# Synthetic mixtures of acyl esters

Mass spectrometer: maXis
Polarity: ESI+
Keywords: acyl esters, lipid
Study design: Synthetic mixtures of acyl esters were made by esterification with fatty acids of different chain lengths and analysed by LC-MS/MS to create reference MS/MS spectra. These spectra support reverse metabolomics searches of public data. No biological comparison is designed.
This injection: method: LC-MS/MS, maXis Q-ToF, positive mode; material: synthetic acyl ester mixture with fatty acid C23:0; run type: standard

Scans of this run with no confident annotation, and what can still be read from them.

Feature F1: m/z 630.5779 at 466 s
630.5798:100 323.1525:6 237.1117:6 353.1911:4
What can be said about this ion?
Tentative composition C39H77NNaO3+. Another ion of the same compound would help confirm this.

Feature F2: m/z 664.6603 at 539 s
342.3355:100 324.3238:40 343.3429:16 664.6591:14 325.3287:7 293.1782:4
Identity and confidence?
C43H86NO3+; most likely C43H85NO3 as [M+H]+. No structure assigned. Likely class: Sphingolipids. Estimated probability 0.82.
Annotated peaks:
  664.6591 C43H86NO3+ precursor
  342.3355 C21H44NO2+

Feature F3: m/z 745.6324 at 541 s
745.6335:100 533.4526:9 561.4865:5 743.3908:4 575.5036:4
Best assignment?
Tentative composition C47H85O6+. This scan alone may not settle the call.

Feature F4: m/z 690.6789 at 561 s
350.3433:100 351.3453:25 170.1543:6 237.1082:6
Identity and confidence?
Tentative composition C45H88NO3+. This scan alone may not settle the call.

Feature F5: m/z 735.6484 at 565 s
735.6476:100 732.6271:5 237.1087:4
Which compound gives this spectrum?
Tentative composition C46H87O6+. Another ion of the same compound would help confirm this.

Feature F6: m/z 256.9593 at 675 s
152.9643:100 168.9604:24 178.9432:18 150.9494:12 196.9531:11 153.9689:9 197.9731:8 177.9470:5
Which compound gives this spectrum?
Likely inorganic or metal-containing ion. Estimated probability 0.80.

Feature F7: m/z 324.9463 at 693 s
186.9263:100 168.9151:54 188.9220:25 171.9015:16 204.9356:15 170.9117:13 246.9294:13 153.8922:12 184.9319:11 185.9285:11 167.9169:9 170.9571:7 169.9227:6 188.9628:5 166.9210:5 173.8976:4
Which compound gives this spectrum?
Likely inorganic or metal-containing ion. Estimated probability 0.80.

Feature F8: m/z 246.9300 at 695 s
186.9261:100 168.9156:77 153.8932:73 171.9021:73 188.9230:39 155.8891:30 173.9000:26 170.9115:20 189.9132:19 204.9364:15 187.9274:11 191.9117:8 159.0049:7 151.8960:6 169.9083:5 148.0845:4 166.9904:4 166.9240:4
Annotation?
Likely inorganic or metal-containing ion. Estimated probability 0.80.

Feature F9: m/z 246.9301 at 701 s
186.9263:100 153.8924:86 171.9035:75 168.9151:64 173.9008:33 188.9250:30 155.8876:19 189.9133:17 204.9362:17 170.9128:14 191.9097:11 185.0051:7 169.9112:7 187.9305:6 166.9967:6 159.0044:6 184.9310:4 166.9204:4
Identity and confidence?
Likely inorganic or metal-containing ion. Estimated probability 0.80.

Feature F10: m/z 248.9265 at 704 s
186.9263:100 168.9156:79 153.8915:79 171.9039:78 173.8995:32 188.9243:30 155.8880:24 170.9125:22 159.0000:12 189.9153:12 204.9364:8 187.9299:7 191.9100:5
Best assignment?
Likely inorganic or metal-containing ion. Estimated probability 0.80.

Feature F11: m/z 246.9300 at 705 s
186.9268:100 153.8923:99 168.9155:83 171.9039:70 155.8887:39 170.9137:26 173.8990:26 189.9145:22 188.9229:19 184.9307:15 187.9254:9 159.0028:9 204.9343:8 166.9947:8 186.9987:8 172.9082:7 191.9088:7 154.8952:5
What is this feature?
Likely inorganic or metal-containing ion. Estimated probability 0.80.
